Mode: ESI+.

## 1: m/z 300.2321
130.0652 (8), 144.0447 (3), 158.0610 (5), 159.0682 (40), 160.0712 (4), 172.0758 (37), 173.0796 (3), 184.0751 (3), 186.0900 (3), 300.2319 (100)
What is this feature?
Tentatively 2-Undecyl-4(1H)-quinolinone, CCCCCCCCCCCc1cc(=O)c2ccccc2[nH]1 or a related isomer (C20H29NO, [M+H]+). Class: Quinolines and derivatives. Estimated probability 0.58. Eluted at 1044 s.
Annotated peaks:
- m/z 130.0652 C9H8N+
- m/z 144.0447 C9H6NO+
- m/z 158.0610 C10H8NO+
- m/z 159.0682 C10H9NO+•
- m/z 172.0758 C11H10NO+
- m/z 300.2319 C20H30NO+ (precursor)
Candidates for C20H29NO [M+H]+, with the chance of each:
- 2-Undecyl-4(1H)-quinolinone, CCCCCCCCCCCc1cc(=O)c2ccccc2[nH]1: 0.58
- something else: 0.42

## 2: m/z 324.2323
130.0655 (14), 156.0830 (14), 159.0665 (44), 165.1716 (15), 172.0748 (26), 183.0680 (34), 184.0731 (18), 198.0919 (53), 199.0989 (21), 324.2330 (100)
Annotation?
By mass alone: 130.0655 C9H8N+. Commonly read as 130.0655 (indole methylene), though other structures fit. Eluted at 1044 s.

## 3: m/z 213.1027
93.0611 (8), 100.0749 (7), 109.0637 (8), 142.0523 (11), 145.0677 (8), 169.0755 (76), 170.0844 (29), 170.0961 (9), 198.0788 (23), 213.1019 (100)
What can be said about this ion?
[M+H]+ of C13H12N2O; probably Harmine, COc1ccc2c(c1)[nH]c1c(C)nccc12 or a near isomer. Estimated probability 0.72. Eluted at 1045 s.
Annotated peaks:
- m/z 142.0523 C9H6N2+•
- m/z 169.0755 C11H9N2+ loss of C2H4O
- m/z 170.0844 C11H10N2+•
- m/z 170.0961 C12H12N+ loss of HNCO
- m/z 198.0788 C12H10N2O+•
- m/z 213.1019 C13H13N2O+ (precursor)
Candidates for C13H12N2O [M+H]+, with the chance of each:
- Harmine, COc1ccc2c(c1)[nH]c1c(C)nccc12: 0.36
- 4-Methoxy-1-methyl-9h-pyrido[3,4-b]indole, COc1cnc(C)c2[nH]c3ccccc3c12: 0.12
- 6-Methoxyharman, COc1ccc2[nH]c3c(C)nccc3c2c1: 0.07
- something else: 0.45

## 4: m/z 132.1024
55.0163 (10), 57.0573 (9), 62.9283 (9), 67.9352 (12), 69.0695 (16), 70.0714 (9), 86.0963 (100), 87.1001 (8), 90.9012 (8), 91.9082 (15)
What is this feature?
C6H14NO2+; most likely C6H13NO2 as [M+H]+. No structure assigned. Class: Carboxylic acids and derivatives. A better scan would help confirm this. Estimated probability 0.86. Eluted at 1046 s.
Annotated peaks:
- m/z 69.0695 C5H9+ loss of CH5NO2
- m/z 86.0963 C5H12N+ loss of CH2O2
Candidates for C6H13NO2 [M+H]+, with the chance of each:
- Leucine, CC(C)CC(N)C(=O)O: 0.42
- Isoleucine, CCC(C)C(N)C(=O)O: 0.06
- something else: 0.52

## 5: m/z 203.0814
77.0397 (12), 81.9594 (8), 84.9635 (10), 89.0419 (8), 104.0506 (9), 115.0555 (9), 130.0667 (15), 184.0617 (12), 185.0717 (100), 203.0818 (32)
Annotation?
Likely Vasicinone, O=c1c2ccccc2nc2n1CCC2O (C11H10N2O2, [M+H]+). A better scan would help confirm this. Estimated probability 0.81. Eluted at 1047 s.
Annotated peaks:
- m/z 104.0506 C7H6N+ loss of C4H5NO2
- m/z 185.0717 C11H9N2O+ loss of H2O
- m/z 203.0818 C11H11N2O2+ (precursor)
Candidates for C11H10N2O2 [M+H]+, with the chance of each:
- Vasicinone, O=c1c2ccccc2nc2n1CCC2O: 0.81
- something else: 0.19

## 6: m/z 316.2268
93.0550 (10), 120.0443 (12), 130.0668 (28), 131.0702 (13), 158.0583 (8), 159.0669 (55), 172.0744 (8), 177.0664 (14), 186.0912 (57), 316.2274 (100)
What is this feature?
C20H30NO2+; most likely C20H29NO2 as [M+H]+. No structure assigned. Eluted at 1047 s.

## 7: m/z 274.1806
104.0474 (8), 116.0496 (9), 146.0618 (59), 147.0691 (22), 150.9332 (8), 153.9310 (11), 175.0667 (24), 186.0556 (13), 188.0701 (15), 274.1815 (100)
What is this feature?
C17H24NO2+; most likely C17H23NO2 as [M+H]+. No structure assigned. Eluted at 1047 s.

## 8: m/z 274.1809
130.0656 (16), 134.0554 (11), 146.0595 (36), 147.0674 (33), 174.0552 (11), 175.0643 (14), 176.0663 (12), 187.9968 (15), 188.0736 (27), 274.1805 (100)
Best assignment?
C17H24NO2+; most likely C17H23NO2 as [M+H]+. No structure assigned. Eluted at 1048 s.

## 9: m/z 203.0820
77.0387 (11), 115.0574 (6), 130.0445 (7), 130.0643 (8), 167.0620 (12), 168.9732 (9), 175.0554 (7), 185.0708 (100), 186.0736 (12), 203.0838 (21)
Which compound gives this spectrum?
Likely Vasicinone, O=c1c2ccccc2nc2n1CCC2O (C11H10N2O2, [M+H]+). Class: Diazanaphthalenes. A better scan would help confirm this. Estimated probability 0.81. Eluted at 1049 s.
Annotated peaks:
- m/z 77.0387 C6H5+ phenyl
- m/z 185.0708 C11H9N2O+ loss of H2O
- m/z 203.0838 C11H11N2O2+ (precursor)
Candidates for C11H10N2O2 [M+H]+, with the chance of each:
- Vasicinone, O=c1c2ccccc2nc2n1CCC2O: 0.81
- something else: 0.19

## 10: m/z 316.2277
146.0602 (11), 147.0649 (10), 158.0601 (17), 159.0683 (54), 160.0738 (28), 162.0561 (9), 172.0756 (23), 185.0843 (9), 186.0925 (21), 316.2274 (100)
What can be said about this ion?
Tentative composition C20H30NO2+. Class: Quinolines and derivatives. Estimated probability 0.54. Eluted at 1049 s.
Annotated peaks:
- m/z 146.0602 C9H8NO+
- m/z 158.0601 C10H8NO+
- m/z 159.0683 C10H9NO+•
- m/z 162.0561 C9H8NO2+
- m/z 172.0756 C11H10NO+
- m/z 185.0843 C12H11NO+•
- m/z 186.0925 C12H12NO+
- m/z 316.2274 C20H30NO2+ (precursor)

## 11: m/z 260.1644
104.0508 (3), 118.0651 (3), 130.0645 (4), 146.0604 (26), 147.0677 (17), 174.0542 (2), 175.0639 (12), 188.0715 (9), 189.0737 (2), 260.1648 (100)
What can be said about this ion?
C16H22NO2+; most likely C16H21NO2 as [M+H]+. No structure assigned. A better scan would help confirm this. Estimated probability 0.91. Eluted at 1049 s.
Annotated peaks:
- m/z 118.0651 C8H8N+
- m/z 130.0645 C9H8N+
- m/z 146.0604 C9H8NO+
- m/z 147.0677 C9H9NO+•
- m/z 174.0542 C10H8NO2+ loss of C6H14
- m/z 175.0639 C10H9NO2+•
- m/z 188.0715 C11H10NO2+ loss of C5H12
- m/z 260.1648 C16H22NO2+ (precursor)
Candidates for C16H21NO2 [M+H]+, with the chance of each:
- 2-heptyl-3-hydroxy-4(1H)-Quinolone, CCCCCCCc1nc2ccccc2c(O)c1O: 0.33
- something else: 0.67

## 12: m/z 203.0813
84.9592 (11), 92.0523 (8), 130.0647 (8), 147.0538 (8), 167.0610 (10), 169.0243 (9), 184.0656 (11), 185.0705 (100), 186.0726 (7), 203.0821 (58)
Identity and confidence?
Tentatively Vasicinone, O=c1c2ccccc2nc2n1CCC2O (C11H10N2O2, [M+H]+). Estimated probability 0.56. Eluted at 1049 s.
Annotated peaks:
- m/z 130.0647 C9H8N+ loss of C2H3NO2
- m/z 167.0610 C11H7N2+ loss of 2 H2O
- m/z 185.0705 C11H9N2O+ loss of H2O
- m/z 203.0821 C11H11N2O2+ (precursor)
Candidates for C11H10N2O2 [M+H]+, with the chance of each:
- Vasicinone, O=c1c2ccccc2nc2n1CCC2O: 0.56
- something else: 0.44

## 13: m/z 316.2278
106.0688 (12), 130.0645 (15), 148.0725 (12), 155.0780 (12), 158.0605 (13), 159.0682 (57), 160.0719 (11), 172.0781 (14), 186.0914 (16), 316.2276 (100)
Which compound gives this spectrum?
C20H30NO2+; most likely C20H29NO2 as [M+H]+. No structure assigned. Class: Quinolines and derivatives. A better scan would help confirm this. Estimated probability 0.83. Eluted at 1049 s.
Annotated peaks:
- m/z 130.0645 C9H8N+
- m/z 158.0605 C10H8NO+
- m/z 159.0682 C10H9NO+•
- m/z 186.0914 C12H12NO+
- m/z 316.2276 C20H30NO2+ (precursor)

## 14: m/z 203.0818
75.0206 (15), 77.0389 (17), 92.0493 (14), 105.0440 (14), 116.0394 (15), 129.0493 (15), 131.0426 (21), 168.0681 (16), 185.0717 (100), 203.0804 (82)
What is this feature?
Likely Vasicinone, O=c1c2ccccc2nc2n1CCC2O (C11H10N2O2, [M+H]+). Estimated probability 0.84. Eluted at 1050 s.
Annotated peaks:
- m/z 77.0389 C6H5+ phenyl
- m/z 92.0493 C6H6N+
- m/z 105.0440 C6H5N2+ loss of C5H6O2
- m/z 168.0681 C11H8N2+•
- m/z 185.0717 C11H9N2O+ loss of H2O
- m/z 203.0804 C11H11N2O2+ (precursor)
Candidates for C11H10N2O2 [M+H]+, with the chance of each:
- Vasicinone, O=c1c2ccccc2nc2n1CCC2O: 0.84
- something else: 0.16

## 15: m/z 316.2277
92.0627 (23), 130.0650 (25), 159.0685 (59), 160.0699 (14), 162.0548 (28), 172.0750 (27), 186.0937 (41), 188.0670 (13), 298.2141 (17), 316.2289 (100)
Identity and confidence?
C20H30NO2+; most likely C20H29NO2 as [M+H]+. No structure assigned. Class: Quinolines and derivatives. Estimated probability 0.83. Eluted at 1050 s.
Annotated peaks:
- m/z 92.0627 C7H8+•
- m/z 130.0650 C9H8N+
- m/z 159.0685 C10H9NO+•
- m/z 162.0548 C9H8NO2+
- m/z 172.0750 C11H10NO+
- m/z 316.2289 C20H30NO2+ (precursor)

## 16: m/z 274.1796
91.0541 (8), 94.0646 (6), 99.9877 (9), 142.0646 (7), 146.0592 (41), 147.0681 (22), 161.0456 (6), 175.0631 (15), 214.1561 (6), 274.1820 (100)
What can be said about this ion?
C17H24NO2+; most likely C17H23NO2 as [M+H]+. No structure assigned. Eluted at 1050 s.

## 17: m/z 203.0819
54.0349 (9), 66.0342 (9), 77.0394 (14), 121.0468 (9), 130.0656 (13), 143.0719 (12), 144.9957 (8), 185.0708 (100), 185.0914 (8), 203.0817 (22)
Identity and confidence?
Likely Vasicinone, O=c1c2ccccc2nc2n1CCC2O (C11H10N2O2, [M+H]+). Class: Diazanaphthalenes. A better scan would help confirm this. Estimated probability 0.83. Eluted at 1051 s.
Annotated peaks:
- m/z 54.0349 C3H4N+
- m/z 66.0342 C4H4N+
- m/z 77.0394 C6H5+ phenyl
- m/z 130.0656 C9H8N+ loss of C2H3NO2
- m/z 185.0708 C11H9N2O+ loss of H2O
- m/z 203.0817 C11H11N2O2+ (precursor)
Candidates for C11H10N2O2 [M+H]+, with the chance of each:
- Vasicinone, O=c1c2ccccc2nc2n1CCC2O: 0.83
- something else: 0.17

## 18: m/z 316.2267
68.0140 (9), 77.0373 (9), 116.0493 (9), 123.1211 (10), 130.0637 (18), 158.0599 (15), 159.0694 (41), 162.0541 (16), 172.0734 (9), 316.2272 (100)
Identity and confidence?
Tentative composition C20H30NO2+. A better scan would help confirm this. Eluted at 1051 s.

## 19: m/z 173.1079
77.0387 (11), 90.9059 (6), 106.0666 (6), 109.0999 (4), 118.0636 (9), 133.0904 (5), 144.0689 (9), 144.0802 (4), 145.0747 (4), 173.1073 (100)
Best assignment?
Tentative composition C11H13N2+. A better scan would help confirm this. Eluted at 1051 s.

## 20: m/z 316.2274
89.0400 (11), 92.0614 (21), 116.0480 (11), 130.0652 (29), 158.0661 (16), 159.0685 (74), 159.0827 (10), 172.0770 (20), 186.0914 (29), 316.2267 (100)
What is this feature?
C20H30NO2+; most likely C20H29NO2 as [M+H]+. No structure assigned. Class: Quinolines and derivatives. Estimated probability 0.89. Eluted at 1051 s.
Annotated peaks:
- m/z 92.0614 C7H8+•
- m/z 130.0652 C9H8N+
- m/z 159.0685 C10H9NO+•
- m/z 186.0914 C12H12NO+
- m/z 316.2267 C20H30NO2+ (precursor)

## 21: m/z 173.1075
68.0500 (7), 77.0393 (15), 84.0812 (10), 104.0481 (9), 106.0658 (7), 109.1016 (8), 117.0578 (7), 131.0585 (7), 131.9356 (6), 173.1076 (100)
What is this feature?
Tentative composition C11H13N2+. Eluted at 1052 s.

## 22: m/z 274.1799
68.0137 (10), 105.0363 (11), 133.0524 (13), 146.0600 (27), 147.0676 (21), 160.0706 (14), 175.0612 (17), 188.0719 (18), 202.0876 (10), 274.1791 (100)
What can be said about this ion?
C17H24NO2+; most likely C17H23NO2 as [M+H]+. No structure assigned. Estimated probability 0.86. Eluted at 1052 s.
Annotated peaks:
- m/z 68.0137 C3H2NO+
- m/z 133.0524 C8H7NO+•
- m/z 146.0600 C9H8NO+
- m/z 147.0676 C9H9NO+•
- m/z 188.0719 C11H10NO2+ loss of C6H14
- m/z 202.0876 C12H12NO2+ loss of C5H12
- m/z 274.1791 C17H24NO2+ (precursor)
Candidates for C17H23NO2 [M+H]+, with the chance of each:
- 3-hydroxy-2-octyl-1H-quinolin-4-one, CCCCCCCCc1nc2ccccc2c(O)c1O (in silico): 0.07
- 2-n-octyl-4-hydroxyquinoline N-oxide, CCCCCCCCc1cc(O)c2ccccc2[n+]1[O-]: 0.03
- 2-heptyl-4-methoxyquinolin-3-ol, CCCCCCCc1nc2ccccc2c(OC)c1O (in silico): 0.03
- something else: 0.87

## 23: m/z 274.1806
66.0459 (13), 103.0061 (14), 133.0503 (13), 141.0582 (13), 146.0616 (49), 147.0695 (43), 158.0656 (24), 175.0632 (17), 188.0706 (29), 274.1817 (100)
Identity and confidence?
C17H24NO2+; most likely C17H23NO2 as [M+H]+. No structure assigned. Eluted at 1053 s.

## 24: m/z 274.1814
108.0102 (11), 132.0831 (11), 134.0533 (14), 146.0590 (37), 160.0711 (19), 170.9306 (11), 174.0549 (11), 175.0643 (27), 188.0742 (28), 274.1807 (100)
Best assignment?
No annotation. Eluted at 1053 s.

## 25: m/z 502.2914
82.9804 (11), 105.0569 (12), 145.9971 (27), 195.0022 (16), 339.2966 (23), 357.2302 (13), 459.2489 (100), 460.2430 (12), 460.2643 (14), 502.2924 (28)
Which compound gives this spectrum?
A weak lead: LPE 18:1, C23H46NO7P, [M+Na]+. Estimated probability 0.58. Eluted at 1053 s.
Annotated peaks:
- m/z 105.0569 C7H7N+•
- m/z 145.9971 C2H6NNaO3P+
- m/z 459.2489 C21H41NaO7P+ loss of C2H5N
- m/z 460.2430 C20H40NNaO7P+ loss of C3H6
- m/z 502.2924 C23H46NNaO7P+ (precursor)

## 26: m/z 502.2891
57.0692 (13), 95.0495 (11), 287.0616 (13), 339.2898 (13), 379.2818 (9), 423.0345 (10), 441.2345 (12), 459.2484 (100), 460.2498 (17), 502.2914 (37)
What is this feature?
Likely the lipid LPE 18:1 (C23H46NO7P, [M+Na]+). Estimated probability 0.75. Eluted at 1054 s.
Annotated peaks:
- m/z 57.0692 C4H9+
- m/z 95.0495 C6H7O+
- m/z 339.2898 C21H39O3+
- m/z 379.2818 C21H40NaO4+
- m/z 459.2484 C21H41NaO7P+ loss of C2H5N
- m/z 502.2914 C23H46NNaO7P+ (precursor)

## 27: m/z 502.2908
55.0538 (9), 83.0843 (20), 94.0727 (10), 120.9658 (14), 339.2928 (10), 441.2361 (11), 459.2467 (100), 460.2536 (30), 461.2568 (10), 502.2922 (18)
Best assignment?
Tentative composition C23H46NNaO7P+. A better scan would help confirm this. Eluted at 1054 s.

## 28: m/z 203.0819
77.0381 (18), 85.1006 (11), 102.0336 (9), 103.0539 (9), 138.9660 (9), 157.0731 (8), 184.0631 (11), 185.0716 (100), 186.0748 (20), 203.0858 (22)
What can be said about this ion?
Tentatively Vasicinone, O=c1c2ccccc2nc2n1CCC2O (C11H10N2O2, [M+H]+). Class: Diazanaphthalenes. Estimated probability 0.61. Eluted at 1056 s.
Annotated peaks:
- m/z 77.0381 C6H5+
- m/z 102.0336 C7H4N+
- m/z 103.0539 C8H7+
- m/z 184.0631 C11H8N2O+•
- m/z 185.0716 C11H9N2O+ loss of H2O
Candidates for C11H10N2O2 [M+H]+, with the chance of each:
- Vasicinone, O=c1c2ccccc2nc2n1CCC2O: 0.61
- something else: 0.39

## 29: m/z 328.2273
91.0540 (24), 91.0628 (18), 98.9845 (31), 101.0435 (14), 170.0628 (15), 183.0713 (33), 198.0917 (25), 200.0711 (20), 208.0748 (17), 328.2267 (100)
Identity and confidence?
Tentative composition C21H30NO2+. A better scan would help confirm this. Eluted at 1056 s.

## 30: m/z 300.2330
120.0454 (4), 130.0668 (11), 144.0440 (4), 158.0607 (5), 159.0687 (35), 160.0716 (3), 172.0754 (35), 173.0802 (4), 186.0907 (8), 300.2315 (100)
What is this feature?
Tentatively 2-Undecyl-4(1H)-quinolinone, CCCCCCCCCCCc1cc(=O)c2ccccc2[nH]1 or a related isomer (C20H29NO, [M+H]+). Class: Quinolines and derivatives. Estimated probability 0.56. Eluted at 1056 s.
Annotated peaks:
- m/z 120.0454 C7H6NO+
- m/z 144.0440 C9H6NO+
- m/z 158.0607 C10H8NO+
- m/z 159.0687 C10H9NO+•
- m/z 172.0754 C11H10NO+
- m/z 186.0907 C12H12NO+
- m/z 300.2315 C20H30NO+ (precursor)
Candidates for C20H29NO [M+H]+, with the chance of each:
- 2-Undecyl-4(1H)-quinolinone, CCCCCCCCCCCc1cc(=O)c2ccccc2[nH]1: 0.56
- something else: 0.44

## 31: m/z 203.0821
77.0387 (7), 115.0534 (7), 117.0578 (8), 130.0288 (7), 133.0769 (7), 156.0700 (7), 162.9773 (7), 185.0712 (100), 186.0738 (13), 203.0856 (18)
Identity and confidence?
Likely Vasicinone, O=c1c2ccccc2nc2n1CCC2O (C11H10N2O2, [M+H]+). Class: Diazanaphthalenes. A better scan would help confirm this. Estimated probability 0.83. Eluted at 1057 s.
Annotated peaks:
- m/z 77.0387 C6H5+ phenyl
- m/z 115.0534 C9H7+ loss of C2H4N2O2
- m/z 133.0769 C8H9N2+ loss of C3H2O2
- m/z 185.0712 C11H9N2O+ loss of H2O
Candidates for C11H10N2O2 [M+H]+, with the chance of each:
- Vasicinone, O=c1c2ccccc2nc2n1CCC2O: 0.83
- something else: 0.17

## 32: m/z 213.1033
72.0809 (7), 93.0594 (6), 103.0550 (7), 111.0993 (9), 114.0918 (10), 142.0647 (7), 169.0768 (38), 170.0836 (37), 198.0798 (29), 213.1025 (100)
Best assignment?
[M+H]+ of C13H12N2O; probably Harmine, COc1ccc2c(c1)[nH]c1c(C)nccc12 or a near isomer. Estimated probability 0.71. Eluted at 1058 s.
Annotated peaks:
- m/z 103.0550 C8H7+
- m/z 142.0647 C10H8N+ loss of C3H5NO
- m/z 169.0768 C11H9N2+ loss of C2H4O
- m/z 170.0836 C11H10N2+•
- m/z 198.0798 C12H10N2O+•
- m/z 213.1025 C13H13N2O+ (precursor)
Candidates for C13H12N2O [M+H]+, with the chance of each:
- Harmine, COc1ccc2c(c1)[nH]c1c(C)nccc12: 0.36
- 4-Methoxy-1-methyl-9h-pyrido[3,4-b]indole, COc1cnc(C)c2[nH]c3ccccc3c12: 0.12
- 6-Methoxyharman, COc1ccc2[nH]c3c(C)nccc3c2c1: 0.07
- something else: 0.45

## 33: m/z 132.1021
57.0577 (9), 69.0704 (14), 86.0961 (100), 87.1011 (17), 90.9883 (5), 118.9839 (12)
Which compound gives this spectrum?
Tentatively Isoleucine, CCC(C)C(N)C(=O)O or a related isomer (C6H13NO2, [M+H]+). Class: Carboxylic acids and derivatives. Estimated probability 0.55. Eluted at 1060 s.
Annotated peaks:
- m/z 69.0704 C5H9+ loss of CH5NO2
- m/z 86.0961 C5H12N+ loss of CH2O2
Candidates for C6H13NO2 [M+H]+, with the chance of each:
- Isoleucine, CCC(C)C(N)C(=O)O: 0.55
- something else: 0.45

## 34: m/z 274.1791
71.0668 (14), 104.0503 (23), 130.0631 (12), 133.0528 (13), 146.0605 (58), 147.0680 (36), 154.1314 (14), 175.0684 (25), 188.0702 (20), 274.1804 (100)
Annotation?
The ion is C17H24NO2+. A better scan would help confirm this. Estimated probability 0.96. Eluted at 1067 s.
Annotated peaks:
- m/z 104.0503 C7H6N+
- m/z 133.0528 C8H7NO+•
- m/z 146.0605 C9H8NO+
- m/z 147.0680 C9H9NO+•
- m/z 188.0702 C11H10NO2+ loss of C6H14
- m/z 274.1804 C17H24NO2+ (precursor)

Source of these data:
Organism or sample type: Pseudomonas aeruginosa
Instrument: timsTOF Pro
Preparation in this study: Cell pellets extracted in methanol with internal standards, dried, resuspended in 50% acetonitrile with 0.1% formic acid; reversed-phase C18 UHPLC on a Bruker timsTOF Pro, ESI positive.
Run details: medium: LB medium; time: grown to OD600 about 2; method: reversed-phase C18 LC-MS, ESI positive, timsTOF Pro; extract: methanol; material: bacterial cell pellet; strain: isolate MHH17704
Study: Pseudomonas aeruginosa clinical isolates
